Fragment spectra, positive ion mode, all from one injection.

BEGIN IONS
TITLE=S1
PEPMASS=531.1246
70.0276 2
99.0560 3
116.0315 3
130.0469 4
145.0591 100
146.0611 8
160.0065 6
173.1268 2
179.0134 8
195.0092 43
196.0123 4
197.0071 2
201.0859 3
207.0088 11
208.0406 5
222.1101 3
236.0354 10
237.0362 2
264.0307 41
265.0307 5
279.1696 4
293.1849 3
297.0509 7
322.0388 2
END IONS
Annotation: Formula candidates: C16H29N4O12P2+, score 0.08. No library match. Retention 1.4 min.

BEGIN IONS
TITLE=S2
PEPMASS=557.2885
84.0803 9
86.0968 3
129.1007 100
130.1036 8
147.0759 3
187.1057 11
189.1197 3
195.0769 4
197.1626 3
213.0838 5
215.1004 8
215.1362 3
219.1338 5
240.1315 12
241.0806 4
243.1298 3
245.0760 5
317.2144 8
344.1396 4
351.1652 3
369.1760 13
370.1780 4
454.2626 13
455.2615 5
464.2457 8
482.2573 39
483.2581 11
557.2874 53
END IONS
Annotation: Mass differences fit C2H5NO2 to 482.2573. Small ions: 84.0803 C5H10N+. No formula scored well. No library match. Retention 1.4 min.

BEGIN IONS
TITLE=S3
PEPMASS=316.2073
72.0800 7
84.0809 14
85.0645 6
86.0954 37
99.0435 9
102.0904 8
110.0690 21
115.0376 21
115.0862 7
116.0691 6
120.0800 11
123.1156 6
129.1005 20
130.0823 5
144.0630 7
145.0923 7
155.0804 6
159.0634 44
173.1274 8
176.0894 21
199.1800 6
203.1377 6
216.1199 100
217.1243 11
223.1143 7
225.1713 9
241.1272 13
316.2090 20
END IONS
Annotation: Tentatively COC(=O)CCC(=O)OCCN1C(C)(C)CC(O)CC1(C)C (C16H29NO5, [M+H]+). Confidence 0.58. Retention 1.4 min.
Fragment ions: 316.2090 C16H30NO5+ (precursor); 216.1199 C10H18NO4+; 176.0894 C7H14NO4+; 159.0634 C7H11O4+; 144.0630 C6H10NO3+; 123.1156 C9H15+; 116.0691 C5H10NO2+; 115.0376 C5H7O3+; 102.0904 C5H12NO+; 99.0435 C5H7O2+; 86.0954 C5H12N+; 85.0645 C5H9O+; 84.0809 C5H10N+; 72.0800 C4H10N+
Possible structures for C16H29NO5 [M+H]+ (probability): 0.58 COC(=O)CCC(=O)OCCN1C(C)(C)CC(O)CC1(C)C; 0.14 C=C(CC(=O)OC)OOCCN1C(C)(C)CC(O)CC1(C)C; 0.28 other

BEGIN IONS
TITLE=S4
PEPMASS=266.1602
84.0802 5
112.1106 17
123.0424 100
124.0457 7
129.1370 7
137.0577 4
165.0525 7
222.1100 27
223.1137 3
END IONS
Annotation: Small ions: 129.1370 C7H17N2+, 112.1106 C7H14N+. Formula candidates: C12H20N5O2+, score 0.45. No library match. Retention 1.5 min.

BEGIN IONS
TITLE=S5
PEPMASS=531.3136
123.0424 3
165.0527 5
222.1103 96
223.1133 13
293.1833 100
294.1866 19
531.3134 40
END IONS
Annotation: [M+H]+ of C28H42N4O6, probably Kukoamine A, O=C(CCc1ccc(O)c(O)c1)NCCCNCCCCNCCCNC(=O)CCc1ccc(O)c(O)c1. Likely class: Phenols. Confidence 0.80. Retention 1.5 min.
Fragment ions: 531.3134 C28H43N4O6+ (precursor); 293.1833 C16H25N2O3+; 222.1103 C12H16NO3+; 165.0527 C9H9O3+
Possible structures for C28H42N4O6 [M+H]+ (probability): 0.80 Kukoamine A, O=C(CCc1ccc(O)c(O)c1)NCCCNCCCCNCCCNC(=O)CCc1ccc(O)c(O)c1; 0.14 Kukoamine B, NCCCN(CCCCNCCCNC(=O)CCc1ccc(O)c(O)c1)C(=O)CCc1ccc(O)c(O)c1; 0.06 other

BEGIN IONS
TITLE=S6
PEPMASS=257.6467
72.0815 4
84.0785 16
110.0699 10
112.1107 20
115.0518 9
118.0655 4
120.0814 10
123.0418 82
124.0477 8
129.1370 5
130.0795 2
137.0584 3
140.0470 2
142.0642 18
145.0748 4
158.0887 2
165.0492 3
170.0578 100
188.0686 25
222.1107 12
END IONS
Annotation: No formula scored well. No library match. Retention 1.5 min.

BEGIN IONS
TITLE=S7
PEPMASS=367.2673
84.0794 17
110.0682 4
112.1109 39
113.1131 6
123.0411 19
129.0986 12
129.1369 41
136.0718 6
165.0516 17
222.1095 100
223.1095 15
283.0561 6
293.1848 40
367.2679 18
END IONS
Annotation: Tentatively NCCCNCCCCNCCCNC(=O)CCc1ccc(O)c(O)c1 or a related isomer (C19H34N4O3, [M+H]+). Likely class: Phenols. Confidence 0.53. Retention 1.5 min.
Fragment ions: 367.2679 C19H35N4O3+ (precursor); 293.1848 C16H25N2O3+ loss of C3H10N2; 222.1095 C12H16NO3+; 129.1369 C7H17N2+; 112.1109 C7H14N+; 84.0794 C5H10N+
Possible structures for C19H34N4O3 [M+H]+ (probability): 0.45 NCCCNCCCCNCCCNC(=O)CCc1ccc(O)c(O)c1; 0.05 NCCCNCCCCN(CCCN)C(=O)CCc1ccc(O)c(O)c1; 0.50 other

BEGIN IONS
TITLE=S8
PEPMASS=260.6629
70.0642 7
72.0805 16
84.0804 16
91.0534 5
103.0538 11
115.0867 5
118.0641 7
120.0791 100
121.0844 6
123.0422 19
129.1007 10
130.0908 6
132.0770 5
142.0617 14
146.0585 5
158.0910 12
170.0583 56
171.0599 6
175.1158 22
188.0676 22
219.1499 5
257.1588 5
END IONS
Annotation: No formula scored well. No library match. Retention 1.6 min.

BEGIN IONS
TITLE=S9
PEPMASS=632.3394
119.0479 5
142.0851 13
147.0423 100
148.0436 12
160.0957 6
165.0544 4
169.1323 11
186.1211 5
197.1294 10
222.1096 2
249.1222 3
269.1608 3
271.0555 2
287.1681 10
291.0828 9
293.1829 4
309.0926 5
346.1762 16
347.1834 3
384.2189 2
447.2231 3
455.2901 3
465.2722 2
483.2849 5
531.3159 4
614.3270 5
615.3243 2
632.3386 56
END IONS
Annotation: Ion C27H50N7O8S+, likely [M+H]+ of C27H49N7O8S; structure open. This scan alone may not settle the call. Confidence 0.88. Retention 1.6 min.
Fragment ions: 632.3386 C27H50N7O8S+ (precursor); 614.3270 C27H48N7O7S+ loss of H2O; 293.1829 C16H25N2O3+; 197.1294 C15H17+; 186.1211 C8H16N3O2+; 169.1323 C9H17N2O+; 160.0957 C7H14NO3+; 142.0851 C7H12NO2+; 119.0479 C8H7O+

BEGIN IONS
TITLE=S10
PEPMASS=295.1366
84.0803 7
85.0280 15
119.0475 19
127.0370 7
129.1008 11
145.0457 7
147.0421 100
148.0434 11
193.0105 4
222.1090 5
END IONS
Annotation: Small ions: 85.0280 C4H5O2+, 84.0803 C5H10N+. No formula scored well. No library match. Retention 1.6 min.

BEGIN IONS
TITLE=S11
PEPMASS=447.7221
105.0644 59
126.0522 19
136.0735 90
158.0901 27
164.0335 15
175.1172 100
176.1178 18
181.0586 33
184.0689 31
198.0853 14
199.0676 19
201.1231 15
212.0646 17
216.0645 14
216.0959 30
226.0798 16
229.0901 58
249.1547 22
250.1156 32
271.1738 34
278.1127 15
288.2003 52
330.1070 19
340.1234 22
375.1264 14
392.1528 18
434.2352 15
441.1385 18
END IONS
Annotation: No formula scored well. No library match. Retention 1.7 min.

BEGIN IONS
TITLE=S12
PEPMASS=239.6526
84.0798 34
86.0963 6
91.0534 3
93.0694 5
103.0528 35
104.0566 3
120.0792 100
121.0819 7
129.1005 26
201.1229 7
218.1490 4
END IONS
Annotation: No formula scored well. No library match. Retention 1.8 min.

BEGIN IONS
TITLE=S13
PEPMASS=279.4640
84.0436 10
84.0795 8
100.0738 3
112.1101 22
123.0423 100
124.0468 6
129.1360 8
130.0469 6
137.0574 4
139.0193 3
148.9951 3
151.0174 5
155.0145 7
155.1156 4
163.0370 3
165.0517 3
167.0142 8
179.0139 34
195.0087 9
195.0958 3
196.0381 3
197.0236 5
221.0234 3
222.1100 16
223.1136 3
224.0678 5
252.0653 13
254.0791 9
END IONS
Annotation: No formula scored well. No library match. Retention 1.8 min.

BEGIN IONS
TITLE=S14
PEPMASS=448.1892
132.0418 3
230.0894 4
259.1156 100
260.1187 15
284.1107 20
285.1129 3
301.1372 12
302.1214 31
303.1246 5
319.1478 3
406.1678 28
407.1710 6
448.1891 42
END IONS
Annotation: Tentatively NC1=NC2NCC(CNc3ccc(C(=O)NC(CCC(=O)O)C(=O)O)cc3)NC2C(=O)N1 (C19H25N7O6, [M+H]+). Likely class: Carboxylic acids and derivatives. Confidence 0.59. Retention 1.8 min.
Fragment ions: 448.1891 C19H26N7O6+ (precursor); 406.1678 C18H24N5O6+ loss of CH2N2; 230.0894 C12H12N3O2+
Possible structures for C19H25N7O6 [M+H]+ (probability): 0.59 NC1=NC2NCC(CNc3ccc(C(=O)NC(CCC(=O)O)C(=O)O)cc3)NC2C(=O)N1; 0.41 other

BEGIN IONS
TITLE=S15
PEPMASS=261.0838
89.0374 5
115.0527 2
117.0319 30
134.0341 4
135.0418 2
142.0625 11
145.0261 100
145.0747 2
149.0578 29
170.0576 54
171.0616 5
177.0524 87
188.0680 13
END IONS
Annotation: Ion C13H13N2O4+, likely [M+H]+ of C13H12N2O4; structure open. Likely class: Cinnamic acids and derivatives. Confidence 0.87. Retention 1.8 min.
Fragment ions: 188.0680 C11H10NO2+ loss of C2H3NO2; 177.0524 C10H9O3+ loss of C3H4N2O; 170.0576 C11H8NO+ loss of C2H5NO3; 149.0578 C9H9O2+; 145.0261 C9H5O2+; 142.0625 C10H8N+; 117.0319 C8H5O+; 89.0374 C7H5+
Possible structures for C13H12N2O4 [M+H]+ (probability): 0.09 COc1cc(C=CC(=O)Nc2cnoc2)ccc1O (in silico); 0.08 COc1cc(C=CC(=O)Nc2ccon2)ccc1O (in silico); 0.83 other

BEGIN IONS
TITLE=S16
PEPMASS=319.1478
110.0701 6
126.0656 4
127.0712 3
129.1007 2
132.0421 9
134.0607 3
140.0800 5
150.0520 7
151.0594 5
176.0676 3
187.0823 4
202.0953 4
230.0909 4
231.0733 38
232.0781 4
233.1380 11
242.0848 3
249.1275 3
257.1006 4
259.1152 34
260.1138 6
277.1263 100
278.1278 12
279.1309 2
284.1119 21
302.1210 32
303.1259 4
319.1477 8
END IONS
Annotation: Tentative composition C14H19N6O3+. Confidence 0.77. Retention 1.9 min.
Fragment ions: 319.1477 C14H19N6O3+ (precursor); 302.1210 C14H16N5O3+ loss of NH3; 284.1119 C14H14N5O2+ loss of H2O + NH3; 277.1263 C13H17N4O3+ loss of CH2N2; 260.1138 C12H14N5O2+ loss of C2H5NO; 259.1152 C13H15N4O2+ loss of CH4N2O; 257.1006 C13H13N4O2+ loss of CH6N2O; 233.1380 C12H17N4O+ loss of C2H2N2O2; 231.0733 C12H11N2O3+ loss of C2H8N4; 230.0909 C12H12N3O2+ loss of C2H7N3O; 187.0823 C6H11N4O3+; 151.0594 C6H7N4O+; 140.0800 C6H10N3O+; 110.0701 C5H8N3+

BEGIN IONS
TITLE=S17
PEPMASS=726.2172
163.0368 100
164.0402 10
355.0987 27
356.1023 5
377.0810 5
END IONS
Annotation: Tentatively Chlorogenic Acid, O=C(C=Cc1ccc(O)c(O)c1)OC1CC(O)(C(=O)O)CC(O)C1O or a related isomer (C16H18O9, [2M+NH4]+). This ion alone may not settle the call. Confidence 0.54. Retention 2.0 min.
Fragment ions: 355.0987 C16H19O9+; 163.0368 C9H7O3+

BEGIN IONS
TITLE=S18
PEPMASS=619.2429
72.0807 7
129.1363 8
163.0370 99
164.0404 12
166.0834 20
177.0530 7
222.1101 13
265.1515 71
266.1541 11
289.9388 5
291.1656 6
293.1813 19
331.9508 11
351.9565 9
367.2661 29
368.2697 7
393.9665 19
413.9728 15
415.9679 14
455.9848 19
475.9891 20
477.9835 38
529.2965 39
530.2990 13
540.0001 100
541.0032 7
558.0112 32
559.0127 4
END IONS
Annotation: Small ions: 129.1363 C7H17N2+, 72.0807 C4H10N+. No formula scored well. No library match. Retention 2.1 min.

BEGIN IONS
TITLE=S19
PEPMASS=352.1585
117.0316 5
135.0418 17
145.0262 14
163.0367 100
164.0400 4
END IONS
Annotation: No formula scored well. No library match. Retention 2.2 min.

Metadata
Sample origin: Solanum tuberosum
Instrument: maXis
Preparation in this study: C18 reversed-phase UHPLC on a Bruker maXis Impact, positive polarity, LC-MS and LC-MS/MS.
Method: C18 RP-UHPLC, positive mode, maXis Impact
Project: Food potato 2018
